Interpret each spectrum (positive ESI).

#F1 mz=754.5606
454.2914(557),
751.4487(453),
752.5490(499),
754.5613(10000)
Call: Tentative composition C44H77NNaO7+. Another ion of the same compound would help confirm this. Elutes at 8.0 min.

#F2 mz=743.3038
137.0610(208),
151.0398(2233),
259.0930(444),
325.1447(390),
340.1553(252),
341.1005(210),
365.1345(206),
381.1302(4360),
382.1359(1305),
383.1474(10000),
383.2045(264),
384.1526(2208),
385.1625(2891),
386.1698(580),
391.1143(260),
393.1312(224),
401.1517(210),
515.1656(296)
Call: Tentative composition C40H48NaO12+. Elutes at 3.0 min.
Peak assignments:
- m/z 385.1625 C20H26NaO6+
- m/z 383.1474 C20H24NaO6+
- m/z 151.0398 C8H7O3+

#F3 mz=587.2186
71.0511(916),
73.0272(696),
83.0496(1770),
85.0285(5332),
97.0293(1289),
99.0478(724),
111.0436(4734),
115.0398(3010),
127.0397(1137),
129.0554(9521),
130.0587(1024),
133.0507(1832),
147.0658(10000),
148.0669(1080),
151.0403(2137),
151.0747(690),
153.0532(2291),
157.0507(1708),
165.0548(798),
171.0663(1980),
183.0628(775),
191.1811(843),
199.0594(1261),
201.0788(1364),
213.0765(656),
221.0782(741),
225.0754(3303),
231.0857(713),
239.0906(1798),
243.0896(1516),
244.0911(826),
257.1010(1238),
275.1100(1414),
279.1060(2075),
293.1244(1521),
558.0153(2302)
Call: Tentative composition C23H39O17+. Class: Organooxygen compounds. Elutes at 3.8 min.
Peak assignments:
- m/z 293.1244 C12H21O8+
- m/z 225.0754 C11H13O5+
- m/z 213.0765 C10H13O5+
- m/z 171.0663 C8H11O4+
- m/z 165.0548 C9H9O3+
- m/z 157.0507 C7H9O4+
- m/z 151.0747 C9H11O2+
- m/z 151.0403 C8H7O3+
- m/z 147.0658 C6H11O4+
- m/z 133.0507 C5H9O4+
- m/z 129.0554 C6H9O3+
- m/z 127.0397 C6H7O3+
- m/z 115.0398 C5H7O3+
- m/z 111.0436 C6H7O2+
- m/z 97.0293 C5H5O2+
- m/z 85.0285 C4H5O2+
- m/z 83.0496 C5H7O+

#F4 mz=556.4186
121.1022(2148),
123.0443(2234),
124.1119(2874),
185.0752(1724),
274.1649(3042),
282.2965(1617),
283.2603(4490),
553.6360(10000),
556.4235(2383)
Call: Fragments with one fitting formula: 124.1119 C8H14N+, 123.0443 C7H7O2+. Elutes at 8.3 min.

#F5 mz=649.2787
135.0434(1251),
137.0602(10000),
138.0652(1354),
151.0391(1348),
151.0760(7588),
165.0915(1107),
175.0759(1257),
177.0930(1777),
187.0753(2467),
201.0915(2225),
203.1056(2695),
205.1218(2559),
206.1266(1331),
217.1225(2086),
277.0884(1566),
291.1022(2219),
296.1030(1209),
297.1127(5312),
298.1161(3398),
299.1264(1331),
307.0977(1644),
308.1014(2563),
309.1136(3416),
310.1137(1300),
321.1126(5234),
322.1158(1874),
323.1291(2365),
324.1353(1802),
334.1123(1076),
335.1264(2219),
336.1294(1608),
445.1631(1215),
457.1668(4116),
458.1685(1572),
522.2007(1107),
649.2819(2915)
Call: Fragments with one fitting formula: 165.0915 C10H13O2+, 151.0760 C9H11O2+, 137.0602 C8H9O2+. Elutes at 4.1 min.

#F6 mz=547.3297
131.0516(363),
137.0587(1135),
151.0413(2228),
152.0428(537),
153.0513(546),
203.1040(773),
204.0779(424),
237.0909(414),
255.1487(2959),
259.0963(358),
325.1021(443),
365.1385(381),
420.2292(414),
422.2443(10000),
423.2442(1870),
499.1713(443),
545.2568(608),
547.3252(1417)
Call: Ion C32H43N4O4+, likely [M+H]+ of C32H42N4O4; structure open. Class: Tetrapyrroles and derivatives. Elutes at 3.6 min.
Peak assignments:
- m/z 547.3252 C32H43N4O4+ (precursor)
- m/z 423.2442 C29H31N2O+ (C3H12N2O3 lost)
- m/z 422.2443 C25H32N3O3+ (C7H11NO lost)
- m/z 420.2292 C25H30N3O3+ (C7H13NO lost)
- m/z 237.0909 C16H13O2+
- m/z 204.0779 C10H10N3O2+
- m/z 203.1040 C8H15N2O4+
- m/z 137.0587 C6H7N3O+•
